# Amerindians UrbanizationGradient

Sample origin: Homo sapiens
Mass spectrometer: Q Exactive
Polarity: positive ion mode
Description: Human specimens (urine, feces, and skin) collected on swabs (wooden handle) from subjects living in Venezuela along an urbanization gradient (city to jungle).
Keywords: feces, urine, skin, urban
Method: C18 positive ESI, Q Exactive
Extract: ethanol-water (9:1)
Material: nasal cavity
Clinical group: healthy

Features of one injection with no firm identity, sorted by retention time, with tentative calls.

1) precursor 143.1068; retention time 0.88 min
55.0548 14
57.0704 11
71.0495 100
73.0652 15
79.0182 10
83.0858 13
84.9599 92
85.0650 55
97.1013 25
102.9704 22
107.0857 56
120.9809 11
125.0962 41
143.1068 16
C8H15O2+; most likely C8H14O2 as [M+H]+. No structure assigned.
Peaks: 143.1068 precursor | 125.0962 C8H13O+ (H2O lost) | 107.0857 C8H11+ (2 H2O lost) | 97.1013 C7H13+ (CH2O2 lost) | 85.0650 C5H9O+ (C3H6O lost) | 83.0858 C6H11+ (C2H4O2 lost) | 73.0652 C4H9O+ (C4H6O lost) | 71.0495 C4H7O+ (C4H8O lost) | 57.0704 C4H9+ (C4H6O2 lost) | 55.0548 C4H7+ (C4H8O2 lost)

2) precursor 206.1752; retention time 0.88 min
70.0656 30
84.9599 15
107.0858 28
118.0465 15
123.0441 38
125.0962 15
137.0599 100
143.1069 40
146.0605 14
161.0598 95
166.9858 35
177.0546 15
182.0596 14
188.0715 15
Tentative composition C10H24NO3+.

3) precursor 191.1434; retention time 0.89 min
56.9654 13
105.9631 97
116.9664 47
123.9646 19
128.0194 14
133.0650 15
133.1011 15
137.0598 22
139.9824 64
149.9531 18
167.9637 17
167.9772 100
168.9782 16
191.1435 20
Tentative composition C13H19O+. A better scan would help confirm this. Some main peaks are unassigned, so the spectrum may be mixed.

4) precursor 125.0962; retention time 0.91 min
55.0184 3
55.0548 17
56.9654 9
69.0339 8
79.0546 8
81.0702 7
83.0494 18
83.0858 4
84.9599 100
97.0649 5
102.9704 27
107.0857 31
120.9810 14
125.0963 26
C8H13O+; most likely C8H12O as [M+H]+. No structure assigned. Some main peaks are unassigned, so the spectrum may be mixed.

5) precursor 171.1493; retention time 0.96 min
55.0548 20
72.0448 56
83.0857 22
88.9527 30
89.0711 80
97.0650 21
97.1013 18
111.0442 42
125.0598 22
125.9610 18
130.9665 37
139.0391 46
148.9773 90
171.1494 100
Tentative composition C9H19N2O+.

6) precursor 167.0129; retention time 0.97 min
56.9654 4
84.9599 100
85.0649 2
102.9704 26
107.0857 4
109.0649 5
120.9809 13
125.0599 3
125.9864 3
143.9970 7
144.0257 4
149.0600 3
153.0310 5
Reads as inorganic or metal-containing ion.

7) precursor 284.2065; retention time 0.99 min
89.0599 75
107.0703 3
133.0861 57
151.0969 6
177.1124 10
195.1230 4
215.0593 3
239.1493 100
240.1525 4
[M+NH4]+ of C12H26O6; best candidate, uncertain: 3,6,9,12,15-Pentaoxaheptadecan-1-ol, CCOCCOCCOCCOCCOCCO. Class: Organooxygen compounds.
Peaks: 239.1493 C10H23O6+ (C2H7N lost) | 151.0969 C6H15O4+ | 133.0861 C6H13O3+ | 89.0599 C4H9O2+
Ranked candidates for C12H26O6 [M+NH4]+: 3,6,9,12,15-Pentaoxaheptadecan-1-ol, CCOCCOCCOCCOCCOCCO (0.55) | not listed (0.45)

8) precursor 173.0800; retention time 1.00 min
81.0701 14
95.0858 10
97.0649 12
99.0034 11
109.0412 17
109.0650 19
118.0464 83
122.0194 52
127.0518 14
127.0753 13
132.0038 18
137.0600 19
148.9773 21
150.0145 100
Tentative composition C8H13O4+. A better scan would help confirm this. Some main peaks are unassigned, so the spectrum may be mixed.

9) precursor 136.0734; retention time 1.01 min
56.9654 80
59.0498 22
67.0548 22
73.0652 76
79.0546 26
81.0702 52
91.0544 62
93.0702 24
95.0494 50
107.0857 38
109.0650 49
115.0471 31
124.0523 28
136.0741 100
Composition C6H11NNaO+; not identified further. Another ion of the same compound would help confirm this.

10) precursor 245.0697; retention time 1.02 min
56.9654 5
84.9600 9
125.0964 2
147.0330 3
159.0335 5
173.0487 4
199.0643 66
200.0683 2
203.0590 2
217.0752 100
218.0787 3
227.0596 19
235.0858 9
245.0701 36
Reads as metal adduct ion.

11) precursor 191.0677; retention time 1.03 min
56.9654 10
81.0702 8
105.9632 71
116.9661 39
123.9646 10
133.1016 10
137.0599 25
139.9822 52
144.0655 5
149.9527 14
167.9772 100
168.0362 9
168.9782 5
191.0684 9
Tentative composition C9H12NaO3+. Another ion of the same compound would help confirm this. Some main peaks are unassigned, so the spectrum may be mixed.

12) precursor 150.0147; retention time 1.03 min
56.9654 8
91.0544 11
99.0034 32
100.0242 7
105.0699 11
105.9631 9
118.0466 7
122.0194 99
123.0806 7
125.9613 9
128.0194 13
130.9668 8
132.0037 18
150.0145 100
Losses from the precursor: H2O to 132.0037, CO to 122.0194.

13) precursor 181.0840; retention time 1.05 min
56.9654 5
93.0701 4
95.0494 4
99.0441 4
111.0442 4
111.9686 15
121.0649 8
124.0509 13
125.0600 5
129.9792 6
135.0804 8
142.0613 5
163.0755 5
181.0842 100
Tentative composition C8H14NaO3+. This spectrum alone may not be enough to confirm it.

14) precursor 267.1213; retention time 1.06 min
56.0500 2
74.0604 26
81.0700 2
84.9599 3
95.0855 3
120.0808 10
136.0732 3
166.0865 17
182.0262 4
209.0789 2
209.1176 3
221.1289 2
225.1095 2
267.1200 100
Low-mass fragments fit 120.0808 C8H10N+, 95.0855 C7H11+, 81.0700 C6H9+, 74.0604 C3H8NO+, 56.0500 C3H6N+. Often a marker: 120.0808 (phenylalanine immonium); isomers are possible.

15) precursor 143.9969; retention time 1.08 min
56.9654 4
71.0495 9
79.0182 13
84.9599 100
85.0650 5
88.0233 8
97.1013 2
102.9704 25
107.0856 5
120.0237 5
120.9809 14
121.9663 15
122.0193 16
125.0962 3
Reads as inorganic or metal-containing ion.

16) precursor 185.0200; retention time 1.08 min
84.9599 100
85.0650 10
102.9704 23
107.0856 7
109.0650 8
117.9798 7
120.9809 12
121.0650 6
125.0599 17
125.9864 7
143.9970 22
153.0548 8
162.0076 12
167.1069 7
No confident match or formula.

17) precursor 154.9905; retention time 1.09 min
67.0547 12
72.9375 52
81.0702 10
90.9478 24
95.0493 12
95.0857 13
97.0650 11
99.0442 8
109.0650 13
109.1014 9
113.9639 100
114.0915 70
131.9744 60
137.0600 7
Reads as iron adduct ion (FeC4H7N2O+).

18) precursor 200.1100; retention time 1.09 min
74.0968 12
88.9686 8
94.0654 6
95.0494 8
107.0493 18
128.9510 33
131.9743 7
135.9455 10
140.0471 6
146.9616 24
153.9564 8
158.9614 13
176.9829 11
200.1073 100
C13H14NO+; most likely C13H13NO as [M+H]+. No structure assigned.

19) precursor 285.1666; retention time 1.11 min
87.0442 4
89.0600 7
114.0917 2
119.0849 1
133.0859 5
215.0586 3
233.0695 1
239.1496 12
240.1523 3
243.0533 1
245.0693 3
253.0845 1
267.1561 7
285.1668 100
Losses from the precursor: H2O to 267.1561. Candidate ion formulas, none certain: C10H25N2O7+ (59% of fragment height). Top candidate: [M+H]+ of C10H24N2O7. If C10H25N2O7+: peaks explained: 267.1561 C10H23N2O6+, 133.0859 C6H13O3+, 119.0849 C9H11+, 114.0917 C6H12NO+, 89.0600 C4H9O2+, 87.0442 C4H7O2+.

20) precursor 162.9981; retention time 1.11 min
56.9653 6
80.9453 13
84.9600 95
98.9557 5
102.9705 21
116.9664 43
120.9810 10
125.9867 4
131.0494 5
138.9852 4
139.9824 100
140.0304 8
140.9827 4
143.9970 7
Reads as inorganic or metal-containing ion. A better scan would help confirm this.

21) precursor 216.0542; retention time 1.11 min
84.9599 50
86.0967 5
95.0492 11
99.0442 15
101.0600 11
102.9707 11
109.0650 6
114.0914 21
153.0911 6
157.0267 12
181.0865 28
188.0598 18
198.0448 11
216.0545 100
Losses from the precursor: H2O to 198.0448, CO to 188.0598. Low-mass fragments fit 109.0650 C7H9O+, 101.0600 C5H9O2+, 99.0442 C5H7O2+, 95.0492 C6H7O+.

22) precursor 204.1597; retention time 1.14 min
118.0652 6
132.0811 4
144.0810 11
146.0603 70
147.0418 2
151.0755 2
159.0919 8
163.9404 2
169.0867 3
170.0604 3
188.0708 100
Composition C10H22NO3+; not identified further. A better scan would help confirm this. Some main peaks are unassigned, so the spectrum may be mixed.

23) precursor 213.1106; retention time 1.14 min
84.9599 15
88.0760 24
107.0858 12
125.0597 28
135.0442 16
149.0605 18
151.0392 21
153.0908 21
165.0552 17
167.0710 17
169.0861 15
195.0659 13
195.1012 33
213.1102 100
Tentative composition C9H18NaO4+. This spectrum alone may not be enough to confirm it.

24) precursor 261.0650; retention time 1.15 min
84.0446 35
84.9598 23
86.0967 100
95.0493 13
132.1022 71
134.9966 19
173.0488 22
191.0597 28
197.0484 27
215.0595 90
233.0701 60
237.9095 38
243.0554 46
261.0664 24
Reads as metal adduct ion.

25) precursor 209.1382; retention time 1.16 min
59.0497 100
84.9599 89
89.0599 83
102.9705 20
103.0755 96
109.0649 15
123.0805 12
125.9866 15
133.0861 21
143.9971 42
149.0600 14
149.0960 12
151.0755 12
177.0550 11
[M+H]+ of C9H20O5; a weak lead is COCCOCCOCCOCCO or something close to it.
Peaks: 133.0861 C6H13O3+ (C3H8O2 lost) | 123.0805 C8H11O+ (CH10O4 lost) | 109.0649 C7H9O+ | 103.0755 C5H11O2+ | 89.0599 C4H9O2+ | 59.0497 C3H7O+
Ranked candidates for C9H20O5 [M+H]+: COCCOCCOCCOCCO (0.42) | not listed (0.58)

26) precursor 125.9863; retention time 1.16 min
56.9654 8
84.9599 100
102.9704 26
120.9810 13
Reads as calcium adduct ion (CaC3H4NO2+).

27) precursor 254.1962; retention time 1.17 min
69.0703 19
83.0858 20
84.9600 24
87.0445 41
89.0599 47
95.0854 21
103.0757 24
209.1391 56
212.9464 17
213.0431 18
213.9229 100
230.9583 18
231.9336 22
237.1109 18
C11H28NO5+; most likely C11H24O5 as [M+NH4]+. No structure assigned. A better scan would help confirm this.
Peaks: 209.1391 C9H21O5+ (C2H7N lost) | 103.0757 C5H11O2+ | 95.0854 C7H11+ | 89.0599 C4H9O2+ | 87.0445 C4H7O2+ | 83.0858 C6H11+ | 69.0703 C5H9+

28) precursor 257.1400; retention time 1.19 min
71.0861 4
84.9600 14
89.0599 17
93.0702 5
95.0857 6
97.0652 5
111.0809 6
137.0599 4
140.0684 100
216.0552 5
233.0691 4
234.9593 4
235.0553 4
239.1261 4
Low-mass fragments fit 111.0809 C7H11O+, 95.0857 C7H11+, 89.0599 C4H9O2+. Often a marker: 89.0599 (polyethylene glycol unit); isomers are possible.

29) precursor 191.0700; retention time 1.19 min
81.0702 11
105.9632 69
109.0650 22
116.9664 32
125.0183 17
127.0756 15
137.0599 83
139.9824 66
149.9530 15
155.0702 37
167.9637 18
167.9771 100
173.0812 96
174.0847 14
Composition C11H11O3+; not identified further. A better scan would help confirm this. Some main peaks are unassigned, so the spectrum may be mixed.
